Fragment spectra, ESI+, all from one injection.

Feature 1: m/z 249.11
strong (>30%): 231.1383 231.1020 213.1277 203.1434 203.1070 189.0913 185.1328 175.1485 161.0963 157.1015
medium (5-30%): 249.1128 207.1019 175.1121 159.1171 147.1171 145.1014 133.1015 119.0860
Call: Small ions: 147.1171 C11H15+, 133.1015 C10H13+, 119.0860 C9H11+. No confident formula. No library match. Observed at 33.0 min.

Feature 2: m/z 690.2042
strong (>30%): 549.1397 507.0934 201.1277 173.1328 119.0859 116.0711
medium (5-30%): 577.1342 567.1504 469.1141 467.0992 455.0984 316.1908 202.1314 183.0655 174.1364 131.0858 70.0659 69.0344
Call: Small ions: 131.0858 C10H11+, 119.0859 C9H11+, 116.0711 C5H10NO2+, 70.0659 C4H8N+, 69.0344 C4H5O+. Commonly read as 70.0659 (proline immonium), though other structures fit. No confident formula. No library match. Observed at 32.9 min.

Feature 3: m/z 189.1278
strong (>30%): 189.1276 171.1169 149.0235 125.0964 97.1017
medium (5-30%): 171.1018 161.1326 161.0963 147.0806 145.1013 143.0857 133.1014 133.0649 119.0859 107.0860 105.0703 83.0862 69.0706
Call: Small ions: 171.1169 C13H15+, 161.1326 C12H17+, 145.1013 C11H13+, 143.0857 C11H11+, 133.1014 C10H13+, 119.0859 C9H11+, 107.0860 C8H11+, 105.0703 C8H9+, 97.1017 C7H13+, 83.0862 C6H11+, 69.0706 C5H9+. No confident formula. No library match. Observed at 33.0 min.

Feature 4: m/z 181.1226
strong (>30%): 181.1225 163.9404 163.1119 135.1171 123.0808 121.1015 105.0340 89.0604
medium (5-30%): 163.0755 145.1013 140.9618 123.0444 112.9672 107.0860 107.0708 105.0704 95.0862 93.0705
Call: Small ions: 123.0808 C8H11O+, 123.0444 C7H7O2+, 121.1015 C9H13+, 107.0860 C8H11+, 105.0704 C8H9+, 95.0862 C7H11+, 93.0705 C7H9+, 89.0604 C4H9O2+. Commonly read as 89.0604 (polyethylene glycol unit), though other structures fit. No confident formula. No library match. Observed at 33.0 min.

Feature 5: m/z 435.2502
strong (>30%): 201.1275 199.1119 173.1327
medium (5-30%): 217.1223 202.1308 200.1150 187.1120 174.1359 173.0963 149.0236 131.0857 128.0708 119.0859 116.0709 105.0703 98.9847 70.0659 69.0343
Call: Small ions: 131.0857 C10H11+, 119.0859 C9H11+, 116.0709 C5H10NO2+, 105.0703 C8H9+, 70.0659 C4H8N+, 69.0343 C4H5O+. No confident formula. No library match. Observed at 32.9 min.

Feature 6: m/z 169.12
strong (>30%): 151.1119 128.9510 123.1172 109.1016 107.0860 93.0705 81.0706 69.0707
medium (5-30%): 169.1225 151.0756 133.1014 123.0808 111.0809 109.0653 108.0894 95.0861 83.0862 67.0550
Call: Small ions: 123.0808 C8H11O+, 111.0809 C7H11O+, 109.0653 C7H9O+, 95.0861 C7H11+, 93.0705 C7H9+. No confident formula. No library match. Observed at 32.9 min.

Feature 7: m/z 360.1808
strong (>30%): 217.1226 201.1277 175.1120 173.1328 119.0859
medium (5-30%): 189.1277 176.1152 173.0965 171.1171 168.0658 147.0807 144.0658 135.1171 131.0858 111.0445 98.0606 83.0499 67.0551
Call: Small ions: 171.1171 C13H15+, 144.0658 C6H10NO3+, 131.0858 C10H11+, 119.0859 C9H11+, 111.0445 C6H7O2+, 98.0606 C5H8NO+, 83.0499 C5H7O+, 67.0551 C5H7+. No confident formula. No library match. Observed at 33.0 min.

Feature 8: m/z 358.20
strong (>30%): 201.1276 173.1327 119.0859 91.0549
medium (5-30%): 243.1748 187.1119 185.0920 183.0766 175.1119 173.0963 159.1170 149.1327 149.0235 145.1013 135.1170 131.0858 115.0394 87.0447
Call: Small ions: 159.1170 C12H15+, 149.1327 C11H17+, 145.1013 C11H13+, 131.0858 C10H11+, 119.0859 C9H11+, 115.0394 C5H7O3+, 91.0549 C7H7+, 87.0447 C4H7O2+. Commonly read as 91.0549 (benzyl or tropylium), though other structures fit. No confident formula. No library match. Observed at 33.0 min.

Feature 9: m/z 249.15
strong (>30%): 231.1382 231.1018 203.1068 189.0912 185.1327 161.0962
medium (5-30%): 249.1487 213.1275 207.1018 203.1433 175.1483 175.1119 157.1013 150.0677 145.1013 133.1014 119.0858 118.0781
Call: Small ions: 157.1013 C12H13+, 145.1013 C11H13+, 133.1014 C10H13+, 119.0858 C9H11+. No confident formula. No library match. Observed at 32.8 min.

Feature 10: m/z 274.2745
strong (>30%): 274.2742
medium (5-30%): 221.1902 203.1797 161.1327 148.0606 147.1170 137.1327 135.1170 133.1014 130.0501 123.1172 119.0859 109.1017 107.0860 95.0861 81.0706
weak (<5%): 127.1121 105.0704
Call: No confident formula. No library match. Observed at 33.0 min.

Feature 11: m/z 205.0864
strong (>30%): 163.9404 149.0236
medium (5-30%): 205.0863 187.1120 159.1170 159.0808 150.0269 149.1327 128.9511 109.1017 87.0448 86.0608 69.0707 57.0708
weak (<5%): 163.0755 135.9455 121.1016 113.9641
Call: Small ions: 87.0448 C4H7O2+, 86.0608 C4H8NO+, 69.0707 C5H9+, 57.0708 C4H9+. No confident formula. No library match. Observed at 33.2 min.

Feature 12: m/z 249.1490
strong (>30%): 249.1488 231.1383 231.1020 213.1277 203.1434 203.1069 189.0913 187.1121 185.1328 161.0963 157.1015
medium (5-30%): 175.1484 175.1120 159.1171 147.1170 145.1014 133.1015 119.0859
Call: Small ions: 159.1171 C12H15+, 157.1015 C12H13+, 147.1170 C11H15+, 145.1014 C11H13+, 133.1015 C10H13+, 119.0859 C9H11+. No confident formula. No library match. Observed at 33.1 min.

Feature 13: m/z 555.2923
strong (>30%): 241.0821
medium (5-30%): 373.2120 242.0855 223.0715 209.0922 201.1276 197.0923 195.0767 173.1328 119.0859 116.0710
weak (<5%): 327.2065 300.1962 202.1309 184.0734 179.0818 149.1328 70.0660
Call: Small ions: 119.0859 C9H11+, 116.0710 C5H10NO2+. No confident formula. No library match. Observed at 33.1 min.

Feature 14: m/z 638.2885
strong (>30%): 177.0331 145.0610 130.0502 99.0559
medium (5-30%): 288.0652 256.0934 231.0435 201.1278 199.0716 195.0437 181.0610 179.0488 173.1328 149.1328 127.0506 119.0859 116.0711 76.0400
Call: Small ions: 149.1328 C11H17+, 145.0610 C5H9N2O3+, 130.0502 C5H8NO3+, 127.0506 C5H7N2O2+, 119.0859 C9H11+, 116.0711 C5H10NO2+, 99.0559 C4H7N2O+, 76.0400 C2H6NO2+. No confident formula. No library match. Observed at 33.2 min.

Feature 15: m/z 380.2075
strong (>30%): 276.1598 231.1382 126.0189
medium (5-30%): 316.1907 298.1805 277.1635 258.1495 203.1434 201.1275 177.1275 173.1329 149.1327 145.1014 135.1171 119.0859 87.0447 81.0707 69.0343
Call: Small ions: 149.1327 C11H17+, 145.1014 C11H13+, 126.0189 C5H4NO3+, 119.0859 C9H11+, 87.0447 C4H7O2+, 81.0707 C6H9+, 69.0343 C4H5O+. No confident formula. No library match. Observed at 33.2 min.

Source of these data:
Source: Aspergillus aculeatus
Acquired on: Q Exactive
Project: FAC-MS A terreus
Tags: FAC-MS
